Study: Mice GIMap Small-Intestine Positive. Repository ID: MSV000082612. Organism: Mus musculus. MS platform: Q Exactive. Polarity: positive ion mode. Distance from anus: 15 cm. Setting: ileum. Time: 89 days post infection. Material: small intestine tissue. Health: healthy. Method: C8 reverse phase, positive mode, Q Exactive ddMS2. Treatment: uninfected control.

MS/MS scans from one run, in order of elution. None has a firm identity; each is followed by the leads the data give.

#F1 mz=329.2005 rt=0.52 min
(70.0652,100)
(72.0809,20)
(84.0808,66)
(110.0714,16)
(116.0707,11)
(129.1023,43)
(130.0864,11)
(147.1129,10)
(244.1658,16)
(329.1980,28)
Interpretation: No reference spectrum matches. No confident formula. Small ions: 147.1129 C6H15N2O2+, 130.0864 C6H12NO2+, 129.1023 C6H13N2O+, 116.0707 C5H10NO2+, 110.0714 C5H8N3+, 84.0808 C5H10N+, 72.0809 C4H10N+, 70.0652 C4H8N+. Commonly read as 110.0714 (histidine immonium), 84.0808 (lysine or pipecolate immonium), 70.0652 (proline immonium), though other structures fit.

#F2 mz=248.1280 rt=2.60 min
(60.9910,33)
(67.0543,26) C5H7+
(81.0699,39) C6H9+
(120.0808,27) C8H10N+
(142.1590,32)
(160.1120,80) C11H14N+ loss of C3H4O3
(202.1226,52) C13H16NO+ loss of CH2O2
(206.1174,34) C12H16NO2+ loss of C2H2O
(231.1202,32)
(248.1281,100) precursor
Interpretation: C14H18NO3+; most likely C14H17NO3 as [M+H]+. No structure assigned. Class: Carboxylic acids and derivatives. (p = 0.82).
Chance of each structure for C14H17NO3 [M+H]+: 2-(4-oxopent-2-en-2-ylamino)-3-phenylpropanoic acid, CC(=O)C=C(C)NC(Cc1ccccc1)C(=O)O (36%) | not listed (64%)

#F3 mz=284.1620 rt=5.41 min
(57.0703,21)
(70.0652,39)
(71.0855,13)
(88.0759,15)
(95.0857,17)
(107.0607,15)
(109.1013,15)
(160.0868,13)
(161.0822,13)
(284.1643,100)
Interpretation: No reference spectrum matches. Tentative formulas, best first: C11H27NO5P+ 0.43. Small ions: 161.0822 C8H9N4+, 109.1013 C8H13+, 107.0607 C6H7N2+, 95.0857 C7H11+, 88.0759 C4H10NO+, 71.0855 C5H11+, 70.0652 C4H8N+, 57.0703 C4H9+. Commonly read as 70.0652 (proline immonium), though other structures fit.

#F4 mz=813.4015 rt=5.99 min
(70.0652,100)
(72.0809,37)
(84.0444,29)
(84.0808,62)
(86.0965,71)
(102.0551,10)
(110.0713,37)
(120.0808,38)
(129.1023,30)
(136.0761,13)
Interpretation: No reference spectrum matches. No confident formula. Small ions: 136.0761 C8H10NO+, 129.1023 C6H13N2O+, 120.0808 C8H10N+, 110.0713 C5H8N3+, 102.0551 C4H8NO2+, 86.0965 C5H12N+, 84.0808 C5H10N+, 84.0444 C4H6NO+, 72.0809 C4H10N+, 70.0652 C4H8N+. Commonly read as 120.0808 (phenylalanine immonium), 110.0713 (histidine immonium), 84.0808 (lysine or pipecolate immonium), though other structures fit.

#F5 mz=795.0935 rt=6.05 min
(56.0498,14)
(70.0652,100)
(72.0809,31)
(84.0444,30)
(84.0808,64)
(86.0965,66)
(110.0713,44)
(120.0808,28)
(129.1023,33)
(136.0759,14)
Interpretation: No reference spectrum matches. No confident formula. Small ions: 136.0759 C8H10NO+, 129.1023 C6H13N2O+, 120.0808 C8H10N+, 110.0713 C5H8N3+, 86.0965 C5H12N+, 84.0808 C5H10N+, 84.0444 C4H6NO+, 72.0809 C4H10N+, 70.0652 C4H8N+, 56.0498 C3H6N+. Commonly read as 120.0808 (phenylalanine immonium), 110.0713 (histidine immonium), 86.0965 (leucine or isoleucine immonium), though other structures fit.

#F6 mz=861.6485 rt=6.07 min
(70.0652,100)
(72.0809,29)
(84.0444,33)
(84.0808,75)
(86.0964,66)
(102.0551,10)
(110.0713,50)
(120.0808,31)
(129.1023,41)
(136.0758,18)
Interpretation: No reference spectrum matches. No confident formula. Small ions: 136.0758 C8H10NO+, 129.1023 C6H13N2O+, 120.0808 C8H10N+, 110.0713 C5H8N3+, 102.0551 C4H8NO2+, 86.0964 C5H12N+, 84.0808 C5H10N+, 84.0444 C4H6NO+, 72.0809 C4H10N+, 70.0652 C4H8N+. Commonly read as 136.0758 (tyrosine immonium), 120.0808 (phenylalanine immonium), 110.0713 (histidine immonium), though other structures fit.

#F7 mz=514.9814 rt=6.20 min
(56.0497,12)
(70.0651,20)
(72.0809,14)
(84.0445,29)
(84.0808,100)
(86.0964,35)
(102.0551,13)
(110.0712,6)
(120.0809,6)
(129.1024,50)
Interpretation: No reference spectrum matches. No confident formula. Small ions: 129.1024 C6H13N2O+, 120.0809 C8H10N+, 110.0712 C5H8N3+, 102.0551 C4H8NO2+, 86.0964 C5H12N+, 84.0808 C5H10N+, 84.0445 C4H6NO+, 72.0809 C4H10N+, 70.0651 C4H8N+, 56.0497 C3H6N+. Commonly read as 86.0964 (leucine or isoleucine immonium), 84.0808 (lysine or pipecolate immonium), 84.0445 (glutamate or glutamine fragment), though other structures fit.

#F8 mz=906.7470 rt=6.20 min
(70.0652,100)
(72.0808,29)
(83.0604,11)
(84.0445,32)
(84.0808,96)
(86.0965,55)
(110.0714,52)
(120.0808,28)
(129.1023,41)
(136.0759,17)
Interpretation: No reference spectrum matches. No confident formula. Small ions: 136.0759 C8H10NO+, 129.1023 C6H13N2O+, 120.0808 C8H10N+, 110.0714 C5H8N3+, 86.0965 C5H12N+, 84.0808 C5H10N+, 84.0445 C4H6NO+, 83.0604 C4H7N2+, 72.0808 C4H10N+, 70.0652 C4H8N+. Commonly read as 136.0759 (tyrosine immonium), 120.0808 (phenylalanine immonium), 110.0714 (histidine immonium), though other structures fit.
